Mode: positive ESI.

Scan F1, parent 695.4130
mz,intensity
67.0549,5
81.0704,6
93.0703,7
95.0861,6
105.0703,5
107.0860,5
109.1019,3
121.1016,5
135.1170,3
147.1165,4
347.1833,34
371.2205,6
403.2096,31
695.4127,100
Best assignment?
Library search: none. No confident formula. Low-mass fragments fit 109.1019 C8H13+, 107.0860 C8H11+, 105.0703 C8H9+, 95.0861 C7H11+, 93.0703 C7H9+, 81.0704 C6H9+, 67.0549 C5H7+. RT 7.0 min.

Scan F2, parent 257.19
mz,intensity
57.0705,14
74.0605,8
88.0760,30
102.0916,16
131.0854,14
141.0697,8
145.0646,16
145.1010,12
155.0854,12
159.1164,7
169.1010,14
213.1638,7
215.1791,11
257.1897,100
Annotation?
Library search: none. No confident formula. Low-mass fragments fit 169.1010 C13H13+, 155.0854 C12H11+, 141.0697 C11H9+, 131.0854 C10H11+, 57.0705 C4H9+. RT 7.1 min.

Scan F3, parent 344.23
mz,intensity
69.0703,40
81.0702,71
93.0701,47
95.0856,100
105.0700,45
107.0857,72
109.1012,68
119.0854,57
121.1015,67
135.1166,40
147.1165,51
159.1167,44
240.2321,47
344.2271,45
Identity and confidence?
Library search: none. No confident formula. Low-mass fragments fit 159.1167 C12H15+, 119.0854 C9H11+, 109.1012 C8H13+, 107.0857 C8H11+, 105.0700 C8H9+, 95.0856 C7H11+, 93.0701 C7H9+, 81.0702 C6H9+, 69.0703 C5H9+. RT 7.1 min.

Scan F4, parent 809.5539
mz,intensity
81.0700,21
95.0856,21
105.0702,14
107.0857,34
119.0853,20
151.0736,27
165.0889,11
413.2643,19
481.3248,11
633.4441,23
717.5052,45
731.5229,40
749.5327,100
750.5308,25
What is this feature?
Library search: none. No confident formula. Low-mass fragments fit 119.0853 C9H11+, 107.0857 C8H11+, 105.0702 C8H9+, 95.0856 C7H11+, 81.0700 C6H9+. RT 7.2 min.

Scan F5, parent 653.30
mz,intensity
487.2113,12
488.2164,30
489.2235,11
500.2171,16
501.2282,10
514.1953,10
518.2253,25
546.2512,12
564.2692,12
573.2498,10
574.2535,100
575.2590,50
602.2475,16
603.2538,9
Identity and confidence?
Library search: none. No confident formula. RT 7.3 min.

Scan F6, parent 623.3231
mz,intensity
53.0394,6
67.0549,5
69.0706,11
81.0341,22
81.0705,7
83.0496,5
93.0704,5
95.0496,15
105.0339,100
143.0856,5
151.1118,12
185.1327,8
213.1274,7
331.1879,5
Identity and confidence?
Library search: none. No confident formula. Low-mass fragments fit 151.1118 C10H15O+, 95.0496 C6H7O+, 93.0704 C7H9+, 81.0705 C6H9+, 81.0341 C5H5O+, 69.0706 C5H9+. RT 7.4 min.

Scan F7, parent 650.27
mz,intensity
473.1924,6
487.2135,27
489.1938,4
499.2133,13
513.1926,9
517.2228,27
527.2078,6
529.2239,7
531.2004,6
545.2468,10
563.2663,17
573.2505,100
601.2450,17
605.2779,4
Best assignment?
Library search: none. No confident formula. RT 7.4 min.

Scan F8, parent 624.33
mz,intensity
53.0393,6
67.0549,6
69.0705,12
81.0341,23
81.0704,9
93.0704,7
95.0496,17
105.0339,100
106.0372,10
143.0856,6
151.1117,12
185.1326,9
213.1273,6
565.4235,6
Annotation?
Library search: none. No confident formula. Low-mass fragments fit 151.1117 C10H15O+, 143.0856 C11H11+, 95.0496 C6H7O+, 93.0704 C7H9+, 81.0704 C6H9+, 81.0341 C5H5O+, 69.0705 C5H9+, 67.0549 C5H7+. RT 7.4 min.

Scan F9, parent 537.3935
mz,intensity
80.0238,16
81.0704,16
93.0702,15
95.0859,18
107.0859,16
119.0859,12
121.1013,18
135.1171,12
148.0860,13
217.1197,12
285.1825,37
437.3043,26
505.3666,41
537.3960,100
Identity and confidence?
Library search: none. No confident formula. Low-mass fragments fit 119.0859 C9H11+, 107.0859 C8H11+, 95.0859 C7H11+, 93.0702 C7H9+, 81.0704 C6H9+, 80.0238 C3H2N3+. RT 7.5 min.

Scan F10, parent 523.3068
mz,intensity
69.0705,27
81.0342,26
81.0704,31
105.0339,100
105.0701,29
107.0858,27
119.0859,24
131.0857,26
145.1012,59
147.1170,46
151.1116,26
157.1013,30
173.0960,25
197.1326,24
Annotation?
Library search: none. No confident formula. Low-mass fragments fit 157.1013 C12H13+, 131.0857 C10H11+, 119.0859 C9H11+, 107.0858 C8H11+, 105.0701 C8H9+, 81.0704 C6H9+, 81.0342 C5H5O+, 69.0705 C5H9+. RT 7.5 min.

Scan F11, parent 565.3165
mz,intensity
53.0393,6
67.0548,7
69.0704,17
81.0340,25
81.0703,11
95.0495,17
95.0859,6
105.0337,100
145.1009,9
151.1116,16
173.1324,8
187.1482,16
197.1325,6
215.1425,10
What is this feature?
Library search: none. No confident formula. Low-mass fragments fit 173.1324 C13H17+, 95.0859 C7H11+, 95.0495 C6H7O+, 81.0703 C6H9+, 81.0340 C5H5O+, 69.0704 C5H9+, 67.0548 C5H7+, 53.0393 C4H5+. RT 7.5 min.

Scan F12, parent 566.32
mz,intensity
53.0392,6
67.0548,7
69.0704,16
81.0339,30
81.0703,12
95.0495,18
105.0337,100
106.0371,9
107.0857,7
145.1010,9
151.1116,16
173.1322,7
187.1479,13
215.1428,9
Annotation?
Best ion formula, uncertain: C34H45O7+. The selected precursor is its M+1 isotope peak. RT 7.5 min.

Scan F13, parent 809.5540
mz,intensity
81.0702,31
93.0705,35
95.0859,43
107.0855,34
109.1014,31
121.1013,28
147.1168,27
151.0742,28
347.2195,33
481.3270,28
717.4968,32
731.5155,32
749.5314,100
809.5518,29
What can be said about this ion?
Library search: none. No confident formula. Low-mass fragments fit 109.1014 C8H13+, 107.0855 C8H11+, 95.0859 C7H11+, 93.0705 C7H9+, 81.0702 C6H9+. RT 7.7 min.

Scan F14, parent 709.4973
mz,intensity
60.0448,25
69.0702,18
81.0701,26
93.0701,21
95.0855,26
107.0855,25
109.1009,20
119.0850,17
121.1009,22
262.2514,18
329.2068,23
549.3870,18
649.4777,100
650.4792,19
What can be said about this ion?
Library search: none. No confident formula. Low-mass fragments fit 109.1009 C8H13+, 107.0855 C8H11+, 95.0855 C7H11+, 93.0701 C7H9+, 81.0701 C6H9+, 69.0702 C5H9+, 60.0448 C2H6NO+. RT 7.7 min.

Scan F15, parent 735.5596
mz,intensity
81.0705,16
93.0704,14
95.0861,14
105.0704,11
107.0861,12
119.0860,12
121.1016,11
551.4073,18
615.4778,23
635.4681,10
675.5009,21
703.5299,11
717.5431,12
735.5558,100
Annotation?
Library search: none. No confident formula. Low-mass fragments fit 119.0860 C9H11+, 107.0861 C8H11+, 105.0704 C8H9+, 95.0861 C7H11+, 93.0704 C7H9+, 81.0705 C6H9+. RT 7.8 min.

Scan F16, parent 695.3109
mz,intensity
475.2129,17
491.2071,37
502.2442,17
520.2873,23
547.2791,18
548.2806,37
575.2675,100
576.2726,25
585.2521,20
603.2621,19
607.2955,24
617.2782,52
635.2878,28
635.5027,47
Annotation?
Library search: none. No confident formula. RT 7.8 min.

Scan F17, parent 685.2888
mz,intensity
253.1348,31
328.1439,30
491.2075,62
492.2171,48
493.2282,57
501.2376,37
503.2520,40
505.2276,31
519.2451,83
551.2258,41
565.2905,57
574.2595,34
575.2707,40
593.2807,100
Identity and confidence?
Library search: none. No confident formula. RT 8.1 min.

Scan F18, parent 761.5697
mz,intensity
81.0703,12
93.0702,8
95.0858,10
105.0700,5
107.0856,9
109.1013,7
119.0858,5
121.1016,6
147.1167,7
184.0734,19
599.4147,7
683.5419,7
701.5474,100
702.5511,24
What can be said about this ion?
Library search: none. No confident formula. Low-mass fragments fit 109.1013 C8H13+, 107.0856 C8H11+, 105.0700 C8H9+, 95.0858 C7H11+, 93.0702 C7H9+, 81.0703 C6H9+. RT 8.1 min.

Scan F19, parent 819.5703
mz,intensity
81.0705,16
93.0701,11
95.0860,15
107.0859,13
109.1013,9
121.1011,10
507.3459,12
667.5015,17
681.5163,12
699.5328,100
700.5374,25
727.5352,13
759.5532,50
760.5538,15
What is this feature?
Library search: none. No confident formula. Low-mass fragments fit 109.1013 C8H13+, 107.0859 C8H11+, 95.0860 C7H11+, 93.0701 C7H9+, 81.0705 C6H9+. RT 8.2 min.

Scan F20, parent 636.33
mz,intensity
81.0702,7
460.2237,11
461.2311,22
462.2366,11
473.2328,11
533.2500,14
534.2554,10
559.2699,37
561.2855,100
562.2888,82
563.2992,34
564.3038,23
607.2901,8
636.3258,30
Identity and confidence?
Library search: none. No confident formula. Low-mass fragments fit 81.0702 C6H9+. RT 8.4 min.

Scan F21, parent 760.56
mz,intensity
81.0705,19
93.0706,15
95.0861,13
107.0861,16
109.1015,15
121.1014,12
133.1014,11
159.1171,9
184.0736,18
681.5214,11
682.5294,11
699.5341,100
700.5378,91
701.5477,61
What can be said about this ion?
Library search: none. No confident formula. Low-mass fragments fit 159.1171 C12H15+, 109.1015 C8H13+, 107.0861 C8H11+, 95.0861 C7H11+, 93.0706 C7H9+, 81.0705 C6H9+. RT 8.4 min.

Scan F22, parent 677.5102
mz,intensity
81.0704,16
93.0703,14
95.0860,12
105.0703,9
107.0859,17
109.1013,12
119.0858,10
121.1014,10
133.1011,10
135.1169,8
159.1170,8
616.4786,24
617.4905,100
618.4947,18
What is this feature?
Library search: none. No confident formula. Low-mass fragments fit 159.1170 C12H15+, 119.0858 C9H11+, 109.1013 C8H13+, 107.0859 C8H11+, 105.0703 C8H9+, 95.0860 C7H11+, 93.0703 C7H9+, 81.0704 C6H9+. RT 8.5 min.

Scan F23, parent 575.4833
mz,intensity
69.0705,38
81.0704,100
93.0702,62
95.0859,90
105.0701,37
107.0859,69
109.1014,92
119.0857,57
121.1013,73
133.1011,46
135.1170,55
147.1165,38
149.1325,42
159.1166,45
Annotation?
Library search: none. No confident formula. Low-mass fragments fit 159.1166 C12H15+, 149.1325 C11H17+, 119.0857 C9H11+, 109.1014 C8H13+, 107.0859 C8H11+, 105.0701 C8H9+, 95.0859 C7H11+, 93.0702 C7H9+, 81.0704 C6H9+, 69.0705 C5H9+. RT 8.5 min.

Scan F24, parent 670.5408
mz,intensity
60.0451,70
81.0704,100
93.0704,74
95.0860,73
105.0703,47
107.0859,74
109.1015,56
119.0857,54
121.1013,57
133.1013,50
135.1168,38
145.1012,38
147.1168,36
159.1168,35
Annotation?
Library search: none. No confident formula. Low-mass fragments fit 159.1168 C12H15+, 119.0857 C9H11+, 109.1015 C8H13+, 107.0859 C8H11+, 105.0703 C8H9+, 95.0860 C7H11+, 93.0704 C7H9+, 81.0704 C6H9+, 60.0451 C2H6NO+. RT 8.6 min.

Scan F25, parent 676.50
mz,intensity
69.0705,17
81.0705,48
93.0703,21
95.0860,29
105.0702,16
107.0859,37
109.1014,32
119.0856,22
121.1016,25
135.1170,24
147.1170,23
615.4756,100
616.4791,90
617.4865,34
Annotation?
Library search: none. No confident formula. Low-mass fragments fit 119.0856 C9H11+, 109.1014 C8H13+, 107.0859 C8H11+, 105.0702 C8H9+, 95.0860 C7H11+, 93.0703 C7H9+, 81.0705 C6H9+, 69.0705 C5H9+. RT 8.6 min.

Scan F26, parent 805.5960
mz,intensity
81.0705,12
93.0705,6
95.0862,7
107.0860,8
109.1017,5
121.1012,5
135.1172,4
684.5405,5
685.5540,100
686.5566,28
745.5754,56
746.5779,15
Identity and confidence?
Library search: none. No confident formula. Low-mass fragments fit 109.1017 C8H13+, 107.0860 C8H11+, 95.0862 C7H11+, 93.0705 C7H9+, 81.0705 C6H9+. RT 8.6 min.

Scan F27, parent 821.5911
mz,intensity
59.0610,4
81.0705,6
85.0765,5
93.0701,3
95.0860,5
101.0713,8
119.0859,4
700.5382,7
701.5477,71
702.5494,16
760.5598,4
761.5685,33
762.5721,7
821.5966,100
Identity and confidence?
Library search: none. No confident formula. Low-mass fragments fit 119.0859 C9H11+, 101.0713 C4H9N2O+, 95.0860 C7H11+, 85.0765 C4H9N2+, 81.0705 C6H9+, 59.0610 C2H7N2+. RT 8.6 min.

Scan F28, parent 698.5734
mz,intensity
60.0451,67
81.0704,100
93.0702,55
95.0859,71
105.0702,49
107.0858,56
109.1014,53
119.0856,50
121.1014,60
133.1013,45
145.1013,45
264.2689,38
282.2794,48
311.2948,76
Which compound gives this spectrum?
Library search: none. No confident formula. Low-mass fragments fit 119.0856 C9H11+, 109.1014 C8H13+, 107.0858 C8H11+, 105.0702 C8H9+, 95.0859 C7H11+, 93.0702 C7H9+, 81.0704 C6H9+. RT 8.7 min.

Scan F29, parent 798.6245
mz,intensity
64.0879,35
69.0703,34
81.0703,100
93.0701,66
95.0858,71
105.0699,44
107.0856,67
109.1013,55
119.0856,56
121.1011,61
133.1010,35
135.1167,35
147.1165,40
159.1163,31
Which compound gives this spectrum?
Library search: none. No confident formula. Low-mass fragments fit 119.0856 C9H11+, 109.1013 C8H13+, 107.0856 C8H11+, 105.0699 C8H9+, 95.0858 C7H11+, 93.0701 C7H9+, 81.0703 C6H9+, 69.0703 C5H9+. RT 8.8 min.

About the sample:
Source: Euphorbiaceae
Mass spectrometer: Q-Exactive Plus
Preparation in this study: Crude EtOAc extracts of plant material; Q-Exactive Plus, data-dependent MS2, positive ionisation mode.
Material: plant crude extract
Method: Q-Exactive Plus, ddMS2, positive mode
Setting: New Caledonia
Extract: ethyl acetate
Data set: New Caledonian Euphorbiaceae part1
Accession: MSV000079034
